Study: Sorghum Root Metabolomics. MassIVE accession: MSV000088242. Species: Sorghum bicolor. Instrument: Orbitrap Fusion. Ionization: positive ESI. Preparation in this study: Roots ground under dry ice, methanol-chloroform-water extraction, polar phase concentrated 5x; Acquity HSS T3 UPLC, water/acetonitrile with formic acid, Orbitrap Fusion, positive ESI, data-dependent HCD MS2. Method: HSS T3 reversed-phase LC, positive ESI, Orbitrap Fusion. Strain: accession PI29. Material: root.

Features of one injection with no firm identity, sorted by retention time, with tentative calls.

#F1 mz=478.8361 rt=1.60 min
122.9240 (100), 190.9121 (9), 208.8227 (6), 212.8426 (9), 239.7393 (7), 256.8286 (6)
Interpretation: Likely inorganic or metal-containing ion.

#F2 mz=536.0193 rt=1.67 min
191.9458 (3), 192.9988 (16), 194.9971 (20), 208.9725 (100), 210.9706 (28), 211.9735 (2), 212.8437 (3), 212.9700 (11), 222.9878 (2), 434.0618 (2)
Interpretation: Likely inorganic or metal-containing ion.

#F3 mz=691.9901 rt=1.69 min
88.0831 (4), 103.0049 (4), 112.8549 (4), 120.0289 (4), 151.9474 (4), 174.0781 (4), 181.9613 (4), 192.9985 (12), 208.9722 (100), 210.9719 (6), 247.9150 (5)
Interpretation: Likely inorganic or metal-containing ion.

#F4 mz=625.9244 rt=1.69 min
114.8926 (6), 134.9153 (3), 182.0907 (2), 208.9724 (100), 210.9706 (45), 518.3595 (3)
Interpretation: Likely inorganic or metal-containing ion.

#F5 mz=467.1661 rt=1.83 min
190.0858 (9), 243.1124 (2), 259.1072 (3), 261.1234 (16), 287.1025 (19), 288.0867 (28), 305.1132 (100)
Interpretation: Ion formula probably C21H27N2O10+.
Peak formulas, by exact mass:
  190.0858: C11H12NO2+
  261.1234: C14H17N2O3+
  287.1025: C15H15N2O4+
  288.0867: C15H14NO5+
  305.1132: C15H17N2O5+

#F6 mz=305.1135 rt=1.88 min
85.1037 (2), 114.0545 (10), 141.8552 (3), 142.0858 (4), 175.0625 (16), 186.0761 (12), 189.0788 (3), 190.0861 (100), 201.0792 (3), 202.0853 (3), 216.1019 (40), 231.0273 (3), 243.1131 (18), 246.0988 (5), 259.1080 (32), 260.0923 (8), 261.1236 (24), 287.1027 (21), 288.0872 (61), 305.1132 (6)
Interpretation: Ion C15H17N2O5+, likely [M+H]+ of C15H16N2O5; structure open.
Peak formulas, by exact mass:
  114.0545: C5H8NO2+
  142.0858: C7H12NO2+
  175.0625: C10H9NO2+•
  186.0761: C8H12NO4+
  190.0861: C11H12NO2+
  216.1019: C13H14NO2+ loss of C2H3NO3
  287.1027: C15H15N2O4+ loss of H2O
  305.1132: precursor

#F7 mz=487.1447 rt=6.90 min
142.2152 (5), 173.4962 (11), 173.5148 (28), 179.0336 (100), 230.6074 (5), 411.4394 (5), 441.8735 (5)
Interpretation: Ion formula probably C21H27O13+.
Peak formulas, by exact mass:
  179.0336: C9H7O4+
Possible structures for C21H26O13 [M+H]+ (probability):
  5,7-dihydroxychromone-7-O-rutinoside, CC1OC(OCC2OC(Oc3cc(O)c4c(=O)ccoc4c3)C(O)C(O)C2O)C(O)C(O)C1O (26%)
  something else (74%)

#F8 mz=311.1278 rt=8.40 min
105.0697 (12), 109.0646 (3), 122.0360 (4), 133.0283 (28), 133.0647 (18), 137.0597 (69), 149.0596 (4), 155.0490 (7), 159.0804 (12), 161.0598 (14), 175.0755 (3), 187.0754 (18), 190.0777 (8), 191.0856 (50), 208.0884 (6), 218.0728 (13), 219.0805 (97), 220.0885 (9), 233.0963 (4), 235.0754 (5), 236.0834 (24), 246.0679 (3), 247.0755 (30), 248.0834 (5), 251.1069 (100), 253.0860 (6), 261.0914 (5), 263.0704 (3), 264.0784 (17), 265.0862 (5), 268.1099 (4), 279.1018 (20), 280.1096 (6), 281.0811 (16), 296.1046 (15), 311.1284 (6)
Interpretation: Ion formula C19H19O4+; adduct and structure open.
Peak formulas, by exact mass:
  105.0697: C8H9+
  133.0283: C8H5O2+
  133.0647: C9H9O+
  137.0597: C8H9O2+
  149.0596: C9H9O2+
  155.0490: C11H7O+
  159.0804: C11H11O+
  161.0598: C10H9O2+
  187.0754: C12H11O2+
  191.0856: C15H11+
  218.0728: C16H10O+•
  219.0805: C16H11O+ loss of C3H8O3
  233.0963: C17H13O+ loss of C2H6O3
  235.0754: C16H11O2+ loss of C3H8O2
  236.0834: C16H12O2+•
  247.0755: C17H11O2+ loss of C2H8O2
  253.0860: C16H13O3+ loss of C3H6O
  311.1284: precursor

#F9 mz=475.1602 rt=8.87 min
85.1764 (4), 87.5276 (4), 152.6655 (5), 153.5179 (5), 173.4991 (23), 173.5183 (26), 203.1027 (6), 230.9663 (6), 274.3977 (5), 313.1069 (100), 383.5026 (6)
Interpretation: Ion formula probably C24H27O10+.
Peak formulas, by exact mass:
  313.1069: C18H17O5+

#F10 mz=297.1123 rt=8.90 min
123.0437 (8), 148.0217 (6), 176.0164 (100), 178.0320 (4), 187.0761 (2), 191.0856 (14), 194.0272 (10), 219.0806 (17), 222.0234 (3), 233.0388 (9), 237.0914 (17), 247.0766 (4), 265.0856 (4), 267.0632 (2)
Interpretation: Ion formula C18H17O4+; adduct and structure open. This scan alone may not settle the call. Much of the strong signal is not assigned to this ion.

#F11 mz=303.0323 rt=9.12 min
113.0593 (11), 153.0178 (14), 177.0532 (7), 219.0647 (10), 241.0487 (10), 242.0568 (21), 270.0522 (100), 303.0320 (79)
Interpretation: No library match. Candidate ion formulas, none certain: C15H11O5S+ (score 0.20, explains 59%).

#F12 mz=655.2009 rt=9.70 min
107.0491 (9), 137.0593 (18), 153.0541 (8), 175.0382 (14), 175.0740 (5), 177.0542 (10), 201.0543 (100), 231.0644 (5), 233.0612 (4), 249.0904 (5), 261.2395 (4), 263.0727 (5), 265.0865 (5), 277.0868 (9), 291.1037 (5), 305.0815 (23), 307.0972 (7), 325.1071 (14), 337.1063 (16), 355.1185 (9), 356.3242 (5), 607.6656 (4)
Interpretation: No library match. No confident formula. Fragments with one fitting formula: 153.0541 C8H9O3+, 137.0593 C8H9O2+, 107.0491 C7H7O+.

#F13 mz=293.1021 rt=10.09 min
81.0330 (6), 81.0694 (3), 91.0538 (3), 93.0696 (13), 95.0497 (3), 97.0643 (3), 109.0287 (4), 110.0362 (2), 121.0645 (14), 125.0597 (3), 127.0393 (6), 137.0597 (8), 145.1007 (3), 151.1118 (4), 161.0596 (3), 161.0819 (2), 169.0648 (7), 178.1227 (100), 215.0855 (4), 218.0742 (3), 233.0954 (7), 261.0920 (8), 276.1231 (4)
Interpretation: Ion formula probably C15H17O6+. Much of the strong signal is not assigned to this ion.

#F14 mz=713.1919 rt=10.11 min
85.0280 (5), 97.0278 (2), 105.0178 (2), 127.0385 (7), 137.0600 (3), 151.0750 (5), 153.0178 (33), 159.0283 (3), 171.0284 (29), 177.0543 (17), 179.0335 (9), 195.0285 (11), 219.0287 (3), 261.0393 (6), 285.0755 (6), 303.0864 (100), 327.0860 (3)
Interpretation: Ion formula C31H37O19+; adduct and structure open.

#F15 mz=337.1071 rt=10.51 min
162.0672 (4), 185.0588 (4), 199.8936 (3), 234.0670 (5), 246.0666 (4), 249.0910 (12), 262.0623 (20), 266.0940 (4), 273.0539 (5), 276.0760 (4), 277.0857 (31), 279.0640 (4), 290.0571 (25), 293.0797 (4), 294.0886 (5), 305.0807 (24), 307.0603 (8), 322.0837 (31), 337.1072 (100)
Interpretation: Ion formula C20H17O5+; adduct and structure open.
Peak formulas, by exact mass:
  162.0672: C10H10O2+•
  185.0588: C12H9O2+
  234.0670: C16H10O2+•
  246.0666: C17H10O2+•
  249.0910: C17H13O2+ loss of C3H4O3
  262.0623: C17H10O3+•
  277.0857: C18H13O3+ loss of C2H4O2
  279.0640: C17H11O4+ loss of C3H6O
  290.0571: C18H10O4+•
  293.0797: C18H13O4+ loss of C2H4O
  294.0886: C18H14O4+•
  305.0807: C19H13O4+ loss of CH4O
  337.1072: precursor
Possible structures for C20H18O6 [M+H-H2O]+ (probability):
  3-Hydroxyterphenyllin, COc1cc(-c2ccc(O)cc2)c(OC)c(O)c1-c1ccc(O)c(O)c1 (28%)
  something else (72%)

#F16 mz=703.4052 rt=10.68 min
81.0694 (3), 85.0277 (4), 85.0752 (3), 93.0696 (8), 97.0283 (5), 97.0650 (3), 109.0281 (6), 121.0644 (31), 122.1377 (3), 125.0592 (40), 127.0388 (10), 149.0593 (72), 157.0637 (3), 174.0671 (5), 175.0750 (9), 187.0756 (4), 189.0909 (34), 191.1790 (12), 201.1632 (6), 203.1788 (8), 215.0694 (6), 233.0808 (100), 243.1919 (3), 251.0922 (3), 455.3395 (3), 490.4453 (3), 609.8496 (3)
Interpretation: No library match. No confident formula. Fragments with one fitting formula: 127.0388 C6H7O3+, 125.0592 C7H9O2+, 121.0644 C8H9O+, 109.0281 C6H5O2+, 93.0696 C7H9+.
